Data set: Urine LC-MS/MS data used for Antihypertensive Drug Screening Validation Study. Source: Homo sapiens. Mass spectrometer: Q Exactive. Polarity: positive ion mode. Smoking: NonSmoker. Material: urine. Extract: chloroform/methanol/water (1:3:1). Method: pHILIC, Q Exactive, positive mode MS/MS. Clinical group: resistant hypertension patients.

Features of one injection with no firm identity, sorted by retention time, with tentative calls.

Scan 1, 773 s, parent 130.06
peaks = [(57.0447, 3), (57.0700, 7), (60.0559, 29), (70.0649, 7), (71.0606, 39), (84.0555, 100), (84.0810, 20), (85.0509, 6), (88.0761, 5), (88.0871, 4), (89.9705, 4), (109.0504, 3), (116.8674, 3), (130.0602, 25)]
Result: By mass alone: 84.0555 C3H6N3+, 71.0606 C3H7N2+.

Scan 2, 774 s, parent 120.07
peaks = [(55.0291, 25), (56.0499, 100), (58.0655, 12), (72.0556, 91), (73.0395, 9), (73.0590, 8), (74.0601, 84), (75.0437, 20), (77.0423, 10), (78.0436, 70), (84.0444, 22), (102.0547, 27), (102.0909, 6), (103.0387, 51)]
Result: By mass alone: 58.0655 C3H8N+, 55.0291 C2H3N2+.

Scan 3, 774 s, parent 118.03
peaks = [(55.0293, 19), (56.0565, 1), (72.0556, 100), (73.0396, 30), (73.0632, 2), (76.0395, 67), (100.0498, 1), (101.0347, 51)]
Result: By mass alone: 72.0556 C2H6N3+, 55.0293 C2H3N2+.

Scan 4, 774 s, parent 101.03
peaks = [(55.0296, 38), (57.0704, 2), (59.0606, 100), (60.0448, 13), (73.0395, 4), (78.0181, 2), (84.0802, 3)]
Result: No confident match or formula.

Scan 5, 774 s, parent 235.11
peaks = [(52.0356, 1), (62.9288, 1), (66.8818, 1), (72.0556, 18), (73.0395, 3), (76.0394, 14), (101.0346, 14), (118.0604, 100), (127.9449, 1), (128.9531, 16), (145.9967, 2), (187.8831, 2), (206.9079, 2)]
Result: Possibly a dimer of the ion at 118.0604. By mass alone: 101.0346 C3H5N2O2+, 76.0394 C2H6NO2+.

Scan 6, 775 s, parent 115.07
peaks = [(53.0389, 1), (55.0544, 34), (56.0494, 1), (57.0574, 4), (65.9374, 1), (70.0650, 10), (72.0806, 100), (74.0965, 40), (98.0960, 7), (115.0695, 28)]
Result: No confident match or formula.

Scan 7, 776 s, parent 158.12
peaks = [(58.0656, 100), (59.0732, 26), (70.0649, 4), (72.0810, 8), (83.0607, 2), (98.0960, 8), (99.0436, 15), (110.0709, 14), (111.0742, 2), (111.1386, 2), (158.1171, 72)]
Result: Not annotated.

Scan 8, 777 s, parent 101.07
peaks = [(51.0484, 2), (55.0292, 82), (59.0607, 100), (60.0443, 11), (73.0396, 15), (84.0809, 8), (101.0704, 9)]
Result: By mass alone: 73.0396 C2H5N2O+, 59.0607 C2H7N2+, 55.0292 C2H3N2+.

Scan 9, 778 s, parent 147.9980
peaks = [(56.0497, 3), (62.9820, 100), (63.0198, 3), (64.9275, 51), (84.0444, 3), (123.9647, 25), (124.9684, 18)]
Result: Reads as inorganic or metal-containing ion. Confidence 0.80.

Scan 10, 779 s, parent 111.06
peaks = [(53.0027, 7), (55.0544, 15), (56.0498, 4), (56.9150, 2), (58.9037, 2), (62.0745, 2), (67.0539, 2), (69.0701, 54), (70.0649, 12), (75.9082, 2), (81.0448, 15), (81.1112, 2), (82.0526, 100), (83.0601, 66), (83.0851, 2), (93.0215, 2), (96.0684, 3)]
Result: Unknown.

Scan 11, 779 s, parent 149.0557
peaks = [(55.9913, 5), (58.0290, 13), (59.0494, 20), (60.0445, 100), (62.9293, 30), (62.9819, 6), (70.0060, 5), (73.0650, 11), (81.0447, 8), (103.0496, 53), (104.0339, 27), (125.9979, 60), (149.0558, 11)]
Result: By mass alone: 104.0339 C3H6NO3+, 60.0445 C2H6NO+, 59.0494 C3H7O+.

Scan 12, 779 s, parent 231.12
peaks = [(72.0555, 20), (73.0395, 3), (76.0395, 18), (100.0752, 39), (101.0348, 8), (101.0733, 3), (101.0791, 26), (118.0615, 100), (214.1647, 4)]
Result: By mass alone: 100.0752 C5H10NO+, 72.0555 C2H6N3+.

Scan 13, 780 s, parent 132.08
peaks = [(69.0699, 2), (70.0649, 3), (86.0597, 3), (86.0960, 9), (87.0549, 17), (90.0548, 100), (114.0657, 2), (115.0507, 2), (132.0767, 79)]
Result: No annotation.

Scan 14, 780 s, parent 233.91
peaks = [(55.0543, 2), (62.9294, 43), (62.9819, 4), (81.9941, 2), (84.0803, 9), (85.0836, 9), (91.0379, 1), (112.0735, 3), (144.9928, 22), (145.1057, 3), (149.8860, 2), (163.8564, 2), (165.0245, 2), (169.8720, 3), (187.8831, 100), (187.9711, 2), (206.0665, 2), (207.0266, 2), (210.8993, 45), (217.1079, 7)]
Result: Reads as inorganic or metal-containing ion. Confidence 0.80.

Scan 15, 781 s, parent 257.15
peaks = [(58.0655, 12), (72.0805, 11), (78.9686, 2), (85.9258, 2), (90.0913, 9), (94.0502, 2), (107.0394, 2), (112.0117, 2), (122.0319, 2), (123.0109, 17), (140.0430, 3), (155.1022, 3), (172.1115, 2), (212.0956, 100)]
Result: By mass alone: 90.0913 C4H12NO+, 72.0805 C4H10N+, 58.0655 C3H8N+.
